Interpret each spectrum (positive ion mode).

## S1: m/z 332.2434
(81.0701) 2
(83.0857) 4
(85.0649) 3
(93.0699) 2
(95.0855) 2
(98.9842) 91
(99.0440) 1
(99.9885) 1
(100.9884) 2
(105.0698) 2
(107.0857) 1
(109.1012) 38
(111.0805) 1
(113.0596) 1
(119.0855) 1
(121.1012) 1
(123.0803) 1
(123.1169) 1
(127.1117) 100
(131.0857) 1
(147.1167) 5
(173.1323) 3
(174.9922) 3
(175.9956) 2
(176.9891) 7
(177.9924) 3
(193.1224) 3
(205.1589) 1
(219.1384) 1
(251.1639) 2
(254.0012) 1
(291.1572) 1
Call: Tentative composition C17H34NO5+. This ion alone may not settle the call. tR 560 s.
Assigned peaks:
147.1167 = C11H15+
127.1117 = C8H15O+
109.1012 = C8H13+
83.0857 = C6H11+

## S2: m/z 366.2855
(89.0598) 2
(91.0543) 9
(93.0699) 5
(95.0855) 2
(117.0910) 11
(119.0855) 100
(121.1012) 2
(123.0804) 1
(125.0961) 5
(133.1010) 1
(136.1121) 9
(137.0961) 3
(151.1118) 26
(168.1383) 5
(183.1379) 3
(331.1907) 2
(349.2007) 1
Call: Tentative composition C18H40NO6+. tR 574 s.
Assigned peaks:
168.1383 = C10H18NO+
151.1118 = C10H15O+
136.1121 = C9H14N+
125.0961 = C8H13O+
119.0855 = C9H11+
117.0910 = C6H13O2+
93.0699 = C7H9+
91.0543 = C7H7+

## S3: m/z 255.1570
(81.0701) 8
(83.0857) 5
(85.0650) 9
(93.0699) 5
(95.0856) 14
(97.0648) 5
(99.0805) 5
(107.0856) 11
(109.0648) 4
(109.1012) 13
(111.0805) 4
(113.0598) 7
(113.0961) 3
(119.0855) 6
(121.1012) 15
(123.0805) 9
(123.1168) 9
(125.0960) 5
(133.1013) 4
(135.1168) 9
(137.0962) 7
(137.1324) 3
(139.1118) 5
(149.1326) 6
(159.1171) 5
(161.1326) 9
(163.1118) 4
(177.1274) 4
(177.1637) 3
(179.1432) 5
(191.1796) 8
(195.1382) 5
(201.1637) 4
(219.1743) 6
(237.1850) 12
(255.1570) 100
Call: Fragments with one fitting formula: 137.1324 C10H17+, 125.0960 C8H13O+, 113.0961 C7H13O+, 99.0805 C6H11O+, 85.0650 C5H9O+, 83.0857 C6H11+. Tentative formulas, best first: C12H24NaO4+ 0.09. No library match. tR 573 s.

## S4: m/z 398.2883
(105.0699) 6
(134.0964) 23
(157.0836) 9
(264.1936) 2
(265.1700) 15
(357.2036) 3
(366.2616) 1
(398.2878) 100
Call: Fragments with one fitting formula: 134.0964 C9H12N+, 105.0699 C8H9+. Formula: undetermined. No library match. tR 572 s.

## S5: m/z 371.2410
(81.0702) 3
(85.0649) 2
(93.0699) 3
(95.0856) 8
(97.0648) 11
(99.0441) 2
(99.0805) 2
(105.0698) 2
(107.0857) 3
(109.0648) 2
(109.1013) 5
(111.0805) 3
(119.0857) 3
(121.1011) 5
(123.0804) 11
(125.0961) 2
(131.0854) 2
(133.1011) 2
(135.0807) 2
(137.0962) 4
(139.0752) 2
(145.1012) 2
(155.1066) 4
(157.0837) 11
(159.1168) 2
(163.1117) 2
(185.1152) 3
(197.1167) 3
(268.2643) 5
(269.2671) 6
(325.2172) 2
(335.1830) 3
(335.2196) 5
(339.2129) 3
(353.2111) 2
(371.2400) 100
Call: Neutral losses: 2 H2O to 335.2196. Fragments with one fitting formula: 163.1117 C11H15O+, 159.1168 C12H15+, 155.1066 C9H15O2+, 145.1012 C11H13+, 137.0962 C9H13O+, 135.0807 C9H11O+, 133.1011 C10H13+, 131.0854 C10H11+, 125.0961 C8H13O+, 119.0857 C9H11+, 111.0805 C7H11O+, 109.1013 C8H13+, 109.0648 C7H9O+, 107.0857 C8H11+, 105.0698 C8H9+, 99.0805 C6H11O+, 99.0441 C5H7O2+, 97.0648 C6H9O+, 95.0856 C7H11+, 93.0699 C7H9+, 85.0649 C5H9O+, 81.0702 C6H9+. Formula: undetermined. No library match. tR 574 s.

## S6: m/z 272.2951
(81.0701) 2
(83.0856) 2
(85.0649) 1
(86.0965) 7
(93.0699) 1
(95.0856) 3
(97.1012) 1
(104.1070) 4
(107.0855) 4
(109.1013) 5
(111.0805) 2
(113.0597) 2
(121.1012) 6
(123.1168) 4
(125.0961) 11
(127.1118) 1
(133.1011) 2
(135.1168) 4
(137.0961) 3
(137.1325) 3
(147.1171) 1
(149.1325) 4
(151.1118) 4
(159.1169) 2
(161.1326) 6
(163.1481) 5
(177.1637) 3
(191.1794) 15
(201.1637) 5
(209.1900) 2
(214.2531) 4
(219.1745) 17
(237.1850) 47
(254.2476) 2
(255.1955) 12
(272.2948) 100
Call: Fragments with one fitting formula: 104.1070 C5H14NO+, 86.0965 C5H12N+. Formula: undetermined. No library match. tR 571 s.

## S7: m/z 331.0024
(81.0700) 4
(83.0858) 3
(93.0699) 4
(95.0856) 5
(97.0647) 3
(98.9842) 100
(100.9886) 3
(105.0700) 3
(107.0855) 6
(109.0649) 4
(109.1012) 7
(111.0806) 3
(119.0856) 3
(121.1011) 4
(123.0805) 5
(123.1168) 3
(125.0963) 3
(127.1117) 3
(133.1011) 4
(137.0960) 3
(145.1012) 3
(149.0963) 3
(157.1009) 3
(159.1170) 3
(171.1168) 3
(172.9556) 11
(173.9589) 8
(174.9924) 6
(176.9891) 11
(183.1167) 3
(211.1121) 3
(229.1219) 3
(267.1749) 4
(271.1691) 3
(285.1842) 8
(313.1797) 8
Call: Fragments with one fitting formula: 109.1012 C8H13+, 107.0855 C8H11+, 95.0856 C7H11+. Formula: undetermined. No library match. tR 566 s.

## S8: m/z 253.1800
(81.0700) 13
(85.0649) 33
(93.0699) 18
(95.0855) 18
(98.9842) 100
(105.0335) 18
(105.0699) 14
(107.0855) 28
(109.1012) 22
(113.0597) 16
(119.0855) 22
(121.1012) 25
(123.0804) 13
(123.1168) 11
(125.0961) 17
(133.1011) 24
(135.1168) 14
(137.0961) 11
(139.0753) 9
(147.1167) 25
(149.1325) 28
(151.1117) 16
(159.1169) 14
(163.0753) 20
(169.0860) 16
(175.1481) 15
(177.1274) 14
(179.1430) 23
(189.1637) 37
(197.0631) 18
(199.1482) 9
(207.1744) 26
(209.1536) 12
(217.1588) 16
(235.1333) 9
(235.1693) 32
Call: Composition C15H25O3+; not identified further. tR 564 s.
Assigned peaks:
235.1693 = C15H23O2+ loss of H2O
217.1588 = C15H21O+ loss of 2 H2O
209.1536 = C13H21O2+ loss of C2H4O
207.1744 = C14H23O+ loss of CH2O2
199.1482 = C15H19+ loss of 3 H2O
189.1637 = C14H21+ loss of CH2O2 + H2O
179.1430 = C12H19O+ loss of C3H6O2
177.1274 = C12H17O+ loss of C3H8O2
175.1481 = C13H19+ loss of C2H6O3
169.0860 = C9H13O3+ loss of C6H12
159.1169 = C12H15+ loss of C3H10O3
151.1117 = C10H15O+
149.1325 = C11H17+
147.1167 = C11H15+
139.0753 = C8H11O2+
137.0961 = C9H13O+
135.1168 = C10H15+
133.1011 = C10H13+
125.0961 = C8H13O+
123.1168 = C9H15+
119.0855 = C9H11+
113.0597 = C6H9O2+
109.1012 = C8H13+
107.0855 = C8H11+
105.0699 = C8H9+
105.0335 = C7H5O+
95.0855 = C7H11+
93.0699 = C7H9+
85.0649 = C5H9O+
81.0700 = C6H9+

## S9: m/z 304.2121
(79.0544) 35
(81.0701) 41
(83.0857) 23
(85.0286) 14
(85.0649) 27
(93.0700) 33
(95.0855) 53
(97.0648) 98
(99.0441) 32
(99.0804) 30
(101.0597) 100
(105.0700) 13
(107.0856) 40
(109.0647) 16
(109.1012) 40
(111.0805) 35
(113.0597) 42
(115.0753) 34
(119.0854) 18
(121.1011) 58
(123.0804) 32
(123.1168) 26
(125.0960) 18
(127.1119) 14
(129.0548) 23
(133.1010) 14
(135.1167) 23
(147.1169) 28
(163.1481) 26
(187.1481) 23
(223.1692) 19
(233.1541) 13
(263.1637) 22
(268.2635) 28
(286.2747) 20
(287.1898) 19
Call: Tentative composition C15H30NO5+. tR 566 s.
Assigned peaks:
233.1541 = C15H21O2+ loss of H9NO3
223.1692 = C14H23O2+ loss of CH7NO3
187.1481 = C14H19+
163.1481 = C12H19+
147.1169 = C11H15+
135.1167 = C10H15+
133.1010 = C10H13+
129.0548 = C6H9O3+
127.1119 = C8H15O+
125.0960 = C8H13O+
123.1168 = C9H15+
119.0854 = C9H11+
115.0753 = C6H11O2+
113.0597 = C6H9O2+
111.0805 = C7H11O+
109.1012 = C8H13+
109.0647 = C7H9O+
107.0856 = C8H11+
105.0700 = C8H9+
101.0597 = C5H9O2+
99.0804 = C6H11O+
99.0441 = C5H7O2+
97.0648 = C6H9O+
95.0855 = C7H11+
93.0700 = C7H9+
85.0649 = C5H9O+
85.0286 = C4H5O2+
83.0857 = C6H11+
81.0701 = C6H9+
79.0544 = C6H7+

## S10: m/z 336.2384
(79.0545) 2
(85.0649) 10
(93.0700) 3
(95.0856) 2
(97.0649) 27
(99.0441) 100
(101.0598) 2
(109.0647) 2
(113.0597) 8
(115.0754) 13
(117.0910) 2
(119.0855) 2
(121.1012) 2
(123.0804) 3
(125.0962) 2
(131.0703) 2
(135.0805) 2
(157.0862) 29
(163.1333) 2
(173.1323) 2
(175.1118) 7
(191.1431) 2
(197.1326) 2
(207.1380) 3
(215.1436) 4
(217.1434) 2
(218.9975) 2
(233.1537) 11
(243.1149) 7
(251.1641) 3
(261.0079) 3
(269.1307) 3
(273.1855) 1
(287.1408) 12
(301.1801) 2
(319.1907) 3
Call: Likely formula C16H30O6 ([M+NH4]+, ion C16H34NO6+). tR 553 s.
Assigned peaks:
233.1537 = C15H21O2+
175.1118 = C12H15O+
157.0862 = C8H13O3+
115.0754 = C6H11O2+
113.0597 = C6H9O2+
99.0441 = C5H7O2+
97.0649 = C6H9O+
85.0649 = C5H9O+

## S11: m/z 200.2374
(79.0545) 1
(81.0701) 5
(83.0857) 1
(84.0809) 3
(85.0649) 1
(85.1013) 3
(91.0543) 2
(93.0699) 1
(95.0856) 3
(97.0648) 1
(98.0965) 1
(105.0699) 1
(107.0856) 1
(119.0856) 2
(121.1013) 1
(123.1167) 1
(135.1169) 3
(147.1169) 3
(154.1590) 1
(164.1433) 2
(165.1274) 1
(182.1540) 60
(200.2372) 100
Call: Tentative composition C13H30N+. This scan alone may not settle the call. tR 554 s.

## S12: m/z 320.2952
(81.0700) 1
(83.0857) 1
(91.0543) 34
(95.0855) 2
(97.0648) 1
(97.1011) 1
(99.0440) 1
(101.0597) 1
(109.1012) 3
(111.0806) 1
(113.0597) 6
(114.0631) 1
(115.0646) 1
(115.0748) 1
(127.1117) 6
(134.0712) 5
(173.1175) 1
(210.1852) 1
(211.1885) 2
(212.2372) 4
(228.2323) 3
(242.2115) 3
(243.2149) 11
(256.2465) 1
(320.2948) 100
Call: Tentative composition C21H38NO+. Likely class: Benzene and substituted derivatives. tR 561 s.
Possible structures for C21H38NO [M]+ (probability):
benzyl-(2-hydroxydodecyl)-dimethylazanium, CCCCCCCCCCC(O)C[N+](C)(C)Cc1ccccc1 (0.30)
other (0.70)
Assigned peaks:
320.2948 = C21H38NO+ precursor
228.2323 = C14H30NO+ loss of C7H8
212.2372 = C14H30N+
127.1117 = C8H15O+
109.1012 = C8H13+
97.0648 = C6H9O+
95.0855 = C7H11+
91.0543 = C7H7+

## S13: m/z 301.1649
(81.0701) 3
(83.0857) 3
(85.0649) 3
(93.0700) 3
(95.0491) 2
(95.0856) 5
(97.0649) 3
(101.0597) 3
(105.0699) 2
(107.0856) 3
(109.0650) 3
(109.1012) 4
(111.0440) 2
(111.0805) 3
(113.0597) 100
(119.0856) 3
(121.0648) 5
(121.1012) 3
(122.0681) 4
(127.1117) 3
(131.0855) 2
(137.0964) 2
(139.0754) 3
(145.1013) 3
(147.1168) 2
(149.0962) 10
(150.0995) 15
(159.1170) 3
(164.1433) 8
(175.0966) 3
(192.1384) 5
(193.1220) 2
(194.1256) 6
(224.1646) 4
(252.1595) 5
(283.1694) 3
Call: Tentative composition C15H25O6+. This ion alone may not settle the call. tR 559 s.
Assigned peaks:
149.0962 = C10H13O+
121.0648 = C8H9O+
113.0597 = C6H9O2+
109.1012 = C8H13+
95.0856 = C7H11+

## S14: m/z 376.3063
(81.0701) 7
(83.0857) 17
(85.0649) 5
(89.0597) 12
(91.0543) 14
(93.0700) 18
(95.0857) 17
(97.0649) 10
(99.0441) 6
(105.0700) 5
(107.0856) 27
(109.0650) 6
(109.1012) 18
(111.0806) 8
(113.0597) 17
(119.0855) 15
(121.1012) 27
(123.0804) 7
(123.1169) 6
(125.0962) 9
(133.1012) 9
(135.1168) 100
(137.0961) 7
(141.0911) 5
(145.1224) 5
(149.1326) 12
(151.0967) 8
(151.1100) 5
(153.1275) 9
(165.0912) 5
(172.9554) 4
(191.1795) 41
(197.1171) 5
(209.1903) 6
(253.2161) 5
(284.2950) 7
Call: Likely formula C20H38O5 ([M+NH4]+, ion C20H42NO5+). tR 585 s.
Assigned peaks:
284.2950 = C18H38NO+ loss of C2H4O4
197.1171 = C11H17O3+
191.1795 = C14H23+
165.0912 = C10H13O2+
153.1275 = C10H17O+
151.0967 = C6H15O4+
149.1326 = C11H17+
145.1224 = C8H17O2+
141.0911 = C8H13O2+
137.0961 = C9H13O+
135.1168 = C10H15+
133.1012 = C10H13+
125.0962 = C8H13O+
123.1169 = C9H15+
119.0855 = C9H11+
113.0597 = C6H9O2+
111.0806 = C7H11O+
109.1012 = C8H13+
109.0650 = C7H9O+
107.0856 = C8H11+
105.0700 = C8H9+
99.0441 = C5H7O2+
97.0649 = C6H9O+
95.0857 = C7H11+
93.0700 = C7H9+
91.0543 = C7H7+
85.0649 = C5H9O+
83.0857 = C6H11+
81.0701 = C6H9+

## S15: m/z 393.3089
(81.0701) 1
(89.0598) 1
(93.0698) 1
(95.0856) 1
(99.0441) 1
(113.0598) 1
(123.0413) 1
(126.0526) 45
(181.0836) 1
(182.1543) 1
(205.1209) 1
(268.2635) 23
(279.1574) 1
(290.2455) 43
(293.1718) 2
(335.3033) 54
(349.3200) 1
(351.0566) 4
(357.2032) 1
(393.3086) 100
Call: Likely Myristamidopropyl betaine, CCCCCCCCCCCCCC(=O)NCCC[N+](C)(C)CC(=O)[O-] or a close isomer (C21H42N2O3, [M+Na]+). Likely class: Carboxylic acids and derivatives. tR 579 s.
Possible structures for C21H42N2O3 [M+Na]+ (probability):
Myristamidopropyl betaine, CCCCCCCCCCCCCC(=O)NCCC[N+](C)(C)CC(=O)[O-] (0.74)
other (0.26)
Assigned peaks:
393.3086 = C21H42N2NaO3+ precursor
335.3033 = C19H40N2NaO+ loss of C2H2O2
290.2455 = C17H33NNaO+
268.2635 = C17H34NO+
126.0526 = C4H9NNaO2+

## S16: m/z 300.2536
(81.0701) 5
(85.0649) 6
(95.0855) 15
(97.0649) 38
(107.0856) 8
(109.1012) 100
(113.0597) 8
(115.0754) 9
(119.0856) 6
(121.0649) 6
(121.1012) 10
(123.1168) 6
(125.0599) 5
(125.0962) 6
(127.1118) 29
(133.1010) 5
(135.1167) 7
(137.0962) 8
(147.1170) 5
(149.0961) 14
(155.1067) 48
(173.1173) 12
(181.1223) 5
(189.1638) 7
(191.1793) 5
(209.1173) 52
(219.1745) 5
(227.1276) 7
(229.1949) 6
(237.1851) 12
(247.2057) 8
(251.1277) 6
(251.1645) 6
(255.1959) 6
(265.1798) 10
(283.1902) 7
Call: Likely formula C17H30O3 ([M+NH4]+, ion C17H34NO3+). This scan alone may not settle the call. tR 557 s.
Assigned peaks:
255.1959 = C15H27O3+ loss of C2H7N
247.2057 = C17H27O+ loss of 2 H2O + NH3
237.1851 = C15H25O2+ loss of C2H9NO
229.1949 = C17H25+ loss of H9NO3
219.1745 = C15H23O+ loss of C2H11NO2
191.1793 = C14H23+
189.1638 = C14H21+
173.1173 = C9H17O3+
155.1067 = C9H15O2+
149.0961 = C10H13O+
147.1170 = C11H15+
137.0962 = C9H13O+
135.1167 = C10H15+
133.1010 = C10H13+
127.1118 = C8H15O+
125.0962 = C8H13O+
125.0599 = C7H9O2+
123.1168 = C9H15+
121.0649 = C8H9O+
119.0856 = C9H11+
115.0754 = C6H11O2+
113.0597 = C6H9O2+
109.1012 = C8H13+
107.0856 = C8H11+
97.0649 = C6H9O+
95.0855 = C7H11+
85.0649 = C5H9O+
81.0701 = C6H9+

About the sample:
Source given for the study: environmental samples
MS platform: Q Exactive
Preparation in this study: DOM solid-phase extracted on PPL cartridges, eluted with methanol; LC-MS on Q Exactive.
Setting: water depth 900 m
Extract: PPL solid-phase extraction, methanol
Material: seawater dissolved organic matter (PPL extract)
Title: DOM - Patagonia Fjord
Tags: DOM, non-targted metabolomics, Sea water, Patagonia
